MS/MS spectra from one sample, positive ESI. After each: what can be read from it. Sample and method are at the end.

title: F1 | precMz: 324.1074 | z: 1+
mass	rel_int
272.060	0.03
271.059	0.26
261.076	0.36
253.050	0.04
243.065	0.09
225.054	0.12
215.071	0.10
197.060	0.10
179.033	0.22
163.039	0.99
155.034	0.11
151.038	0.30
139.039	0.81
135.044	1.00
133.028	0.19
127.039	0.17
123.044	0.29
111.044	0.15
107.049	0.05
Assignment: No formula scored well. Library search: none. Observed at 2.3 min.

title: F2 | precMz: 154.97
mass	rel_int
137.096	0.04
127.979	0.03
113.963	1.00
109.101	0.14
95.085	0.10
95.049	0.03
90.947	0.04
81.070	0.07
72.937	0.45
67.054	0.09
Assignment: Reads as inorganic or metal-containing ion. Confidence 0.80. Observed at 2.1 min.

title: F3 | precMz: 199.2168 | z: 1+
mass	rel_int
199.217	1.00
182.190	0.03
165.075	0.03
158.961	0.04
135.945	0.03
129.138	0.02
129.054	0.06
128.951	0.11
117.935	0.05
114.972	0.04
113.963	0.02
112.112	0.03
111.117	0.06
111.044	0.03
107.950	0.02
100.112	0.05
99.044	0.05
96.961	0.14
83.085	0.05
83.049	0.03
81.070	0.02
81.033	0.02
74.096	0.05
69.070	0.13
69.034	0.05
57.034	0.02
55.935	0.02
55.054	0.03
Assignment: Low-mass fragments fit 129.138 C7H17N2+, 112.112 C7H14N+, 111.117 C8H15+, 100.112 C6H14N+, 83.085 C6H11+, 74.096 C4H12N+, 69.070 C5H9+, 55.054 C4H7+. No formula scored well. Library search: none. Observed at 2.2 min.

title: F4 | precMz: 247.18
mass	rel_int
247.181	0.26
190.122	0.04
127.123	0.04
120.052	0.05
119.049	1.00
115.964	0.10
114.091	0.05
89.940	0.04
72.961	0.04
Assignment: No formula scored well. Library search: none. Observed at 2.4 min.

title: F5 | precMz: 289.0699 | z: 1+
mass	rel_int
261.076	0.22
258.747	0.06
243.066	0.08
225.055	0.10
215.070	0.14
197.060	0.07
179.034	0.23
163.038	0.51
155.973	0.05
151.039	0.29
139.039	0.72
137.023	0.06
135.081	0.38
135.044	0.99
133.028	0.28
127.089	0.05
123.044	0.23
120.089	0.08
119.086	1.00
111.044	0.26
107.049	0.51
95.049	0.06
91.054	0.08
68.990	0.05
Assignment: No formula scored well. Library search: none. Observed at 3.0 min.

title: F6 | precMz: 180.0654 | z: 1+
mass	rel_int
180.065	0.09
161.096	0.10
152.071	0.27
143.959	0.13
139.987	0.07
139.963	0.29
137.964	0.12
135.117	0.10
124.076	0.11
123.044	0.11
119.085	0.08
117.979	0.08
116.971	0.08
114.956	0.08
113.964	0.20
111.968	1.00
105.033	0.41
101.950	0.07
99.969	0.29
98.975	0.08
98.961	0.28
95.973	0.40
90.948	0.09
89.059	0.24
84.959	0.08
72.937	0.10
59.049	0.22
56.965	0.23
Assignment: Low-mass fragments fit 59.049 C3H7O+. No formula scored well. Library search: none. Observed at 2.7 min.

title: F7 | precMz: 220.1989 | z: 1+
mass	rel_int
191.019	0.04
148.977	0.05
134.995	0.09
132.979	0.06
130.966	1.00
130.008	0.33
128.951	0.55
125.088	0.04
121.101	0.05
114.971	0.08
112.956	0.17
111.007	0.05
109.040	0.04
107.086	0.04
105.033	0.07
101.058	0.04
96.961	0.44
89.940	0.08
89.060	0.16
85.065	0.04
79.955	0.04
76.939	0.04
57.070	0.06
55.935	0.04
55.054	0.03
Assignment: No formula scored well. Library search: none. Observed at 3.1 min.

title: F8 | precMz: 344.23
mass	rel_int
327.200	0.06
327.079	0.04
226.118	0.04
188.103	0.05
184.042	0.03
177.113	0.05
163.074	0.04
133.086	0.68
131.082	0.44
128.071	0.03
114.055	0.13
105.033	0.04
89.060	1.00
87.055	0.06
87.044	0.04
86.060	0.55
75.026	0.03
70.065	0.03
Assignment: Low-mass fragments fit 89.060 C4H9O2+, 87.055 C3H7N2O+, 86.060 C4H8NO+. Possible markers: 89.060 (polyethylene glycol unit). No formula scored well. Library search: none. Observed at 3.5 min.

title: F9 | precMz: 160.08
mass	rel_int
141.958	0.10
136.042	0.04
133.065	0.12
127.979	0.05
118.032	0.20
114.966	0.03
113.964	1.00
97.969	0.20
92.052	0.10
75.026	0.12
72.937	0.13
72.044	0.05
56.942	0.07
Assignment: Low-mass fragments fit 72.044 C3H6NO+. No formula scored well. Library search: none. Observed at 3.2 min.

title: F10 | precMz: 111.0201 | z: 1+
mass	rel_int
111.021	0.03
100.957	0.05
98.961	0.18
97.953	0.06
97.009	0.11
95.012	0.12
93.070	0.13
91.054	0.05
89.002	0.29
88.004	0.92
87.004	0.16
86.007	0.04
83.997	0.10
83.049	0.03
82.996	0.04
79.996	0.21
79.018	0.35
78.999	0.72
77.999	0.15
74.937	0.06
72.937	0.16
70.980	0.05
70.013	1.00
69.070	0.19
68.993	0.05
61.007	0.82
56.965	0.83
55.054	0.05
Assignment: No formula scored well. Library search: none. Observed at 2.8 min.

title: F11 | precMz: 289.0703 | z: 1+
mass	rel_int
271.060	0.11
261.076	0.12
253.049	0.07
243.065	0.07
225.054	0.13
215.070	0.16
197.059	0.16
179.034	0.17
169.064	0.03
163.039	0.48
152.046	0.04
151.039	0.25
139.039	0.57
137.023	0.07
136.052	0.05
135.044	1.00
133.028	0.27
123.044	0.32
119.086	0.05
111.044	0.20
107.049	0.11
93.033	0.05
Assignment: No formula scored well. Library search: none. Observed at 2.4 min.

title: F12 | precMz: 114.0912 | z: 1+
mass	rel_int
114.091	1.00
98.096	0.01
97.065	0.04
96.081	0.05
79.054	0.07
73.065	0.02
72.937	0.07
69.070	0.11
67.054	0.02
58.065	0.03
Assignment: Low-mass fragments fit 98.096 C6H12N+, 69.070 C5H9+, 58.065 C3H8N+. No formula scored well. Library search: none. Observed at 3.4 min.

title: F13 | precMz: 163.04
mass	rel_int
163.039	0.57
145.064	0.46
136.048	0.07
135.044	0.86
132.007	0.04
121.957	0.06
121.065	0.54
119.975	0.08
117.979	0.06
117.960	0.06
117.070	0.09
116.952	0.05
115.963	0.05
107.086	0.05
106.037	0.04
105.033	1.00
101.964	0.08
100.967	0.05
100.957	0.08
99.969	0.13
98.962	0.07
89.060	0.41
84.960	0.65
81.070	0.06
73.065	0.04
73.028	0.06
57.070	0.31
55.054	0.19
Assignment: Low-mass fragments fit 89.060 C4H9O2+. Possible markers: 89.060 (polyethylene glycol unit). No formula scored well. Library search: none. Observed at 2.3 min.

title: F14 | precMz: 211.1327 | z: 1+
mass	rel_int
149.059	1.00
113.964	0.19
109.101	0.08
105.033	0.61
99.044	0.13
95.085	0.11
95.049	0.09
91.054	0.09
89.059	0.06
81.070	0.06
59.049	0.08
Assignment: Low-mass fragments fit 89.059 C4H9O2+, 59.049 C3H7O+. No formula scored well. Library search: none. Observed at 4.1 min.

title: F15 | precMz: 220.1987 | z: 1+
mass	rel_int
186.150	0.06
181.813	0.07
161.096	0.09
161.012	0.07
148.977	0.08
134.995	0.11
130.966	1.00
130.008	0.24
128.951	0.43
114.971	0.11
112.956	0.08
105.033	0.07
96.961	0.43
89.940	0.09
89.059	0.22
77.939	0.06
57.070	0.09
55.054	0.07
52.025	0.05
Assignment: No formula scored well. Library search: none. Observed at 4.1 min.

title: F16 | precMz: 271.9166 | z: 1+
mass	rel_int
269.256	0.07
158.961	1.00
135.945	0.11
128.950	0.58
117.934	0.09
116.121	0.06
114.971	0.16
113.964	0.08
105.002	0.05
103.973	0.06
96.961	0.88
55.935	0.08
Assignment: Reads as inorganic or metal-containing ion. Confidence 0.80. Observed at 4.2 min.

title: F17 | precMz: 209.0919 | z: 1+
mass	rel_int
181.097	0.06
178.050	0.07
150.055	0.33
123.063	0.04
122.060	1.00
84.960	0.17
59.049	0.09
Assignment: Low-mass fragments fit 59.049 C3H7O+. No formula scored well. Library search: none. Observed at 3.8 min.

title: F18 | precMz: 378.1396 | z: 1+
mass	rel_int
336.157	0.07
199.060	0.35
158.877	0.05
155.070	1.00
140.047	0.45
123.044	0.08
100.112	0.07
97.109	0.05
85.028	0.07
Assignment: Low-mass fragments fit 100.112 C6H14N+. No formula scored well. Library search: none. Observed at 3.8 min.

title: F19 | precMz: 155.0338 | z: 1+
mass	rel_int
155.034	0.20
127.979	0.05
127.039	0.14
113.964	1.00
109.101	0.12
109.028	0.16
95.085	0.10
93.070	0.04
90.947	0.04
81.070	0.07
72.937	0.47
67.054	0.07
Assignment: No formula scored well. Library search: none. Observed at 2.4 min.

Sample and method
Organisms in the study include: Bacteria, Fungi
MS platform: Q Exactive Plus
Preparation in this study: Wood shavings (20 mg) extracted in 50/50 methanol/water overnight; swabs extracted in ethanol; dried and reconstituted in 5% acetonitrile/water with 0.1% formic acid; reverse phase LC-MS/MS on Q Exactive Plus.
Method: reverse phase LC-MS/MS, Q Exactive Plus
Material: surface swab extract (ethanol) of wetted wood coupon
Extract: ethanol swab extract
Title: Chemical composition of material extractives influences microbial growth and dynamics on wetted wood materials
Keywords: metabolomics, built environment, wood
MassIVE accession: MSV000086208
